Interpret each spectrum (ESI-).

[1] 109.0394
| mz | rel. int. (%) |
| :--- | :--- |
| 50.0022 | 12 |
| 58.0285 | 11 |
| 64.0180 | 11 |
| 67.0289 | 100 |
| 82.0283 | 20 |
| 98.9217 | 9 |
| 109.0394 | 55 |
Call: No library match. No confident formula. Losses from the precursor: HCN to 82.0283, C2H2O to 67.0289, CH3NO to 64.0180. Eluted at 33 s.

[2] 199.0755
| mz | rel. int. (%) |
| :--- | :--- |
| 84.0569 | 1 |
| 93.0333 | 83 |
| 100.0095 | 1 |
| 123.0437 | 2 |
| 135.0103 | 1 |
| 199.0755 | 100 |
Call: Best ion formula, uncertain: C13H11O2-. A better scan would help confirm this. Eluted at 181 s.

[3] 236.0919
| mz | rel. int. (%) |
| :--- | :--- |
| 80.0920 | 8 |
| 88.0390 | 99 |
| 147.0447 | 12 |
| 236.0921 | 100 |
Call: The ion is C12H14NO4-. A better scan would help confirm this. Eluted at 199 s.

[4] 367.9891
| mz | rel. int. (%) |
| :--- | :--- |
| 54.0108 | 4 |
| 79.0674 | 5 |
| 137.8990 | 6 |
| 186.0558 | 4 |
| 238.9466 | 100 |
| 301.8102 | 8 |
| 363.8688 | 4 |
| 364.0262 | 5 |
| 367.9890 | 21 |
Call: Reads as inorganic or metal-containing ion. (p = 0.65). Eluted at 687 s.

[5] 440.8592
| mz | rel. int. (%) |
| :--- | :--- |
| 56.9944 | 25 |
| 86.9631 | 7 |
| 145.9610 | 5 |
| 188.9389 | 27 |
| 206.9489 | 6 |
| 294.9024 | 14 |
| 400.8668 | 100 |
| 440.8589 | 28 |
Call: Reads as inorganic or metal-containing ion. (p = 0.80). Eluted at 1484 s.

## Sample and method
Organism: Homo sapiens
Mass spectrometer: Thermo Q Exactive HF hybrid Orbitrap
Material: cultured PDAC cells
Treatment: vehicle (PBS)
Sample metadata: chromatography: HILIC; WatersTM CSH-C18 (2.1 x100 mm, 1.7 μm)
Data set: Targeting Pancreatic Cancer Metabolic Dependencies through Glutamine Antagonism (Lipidomics-human)
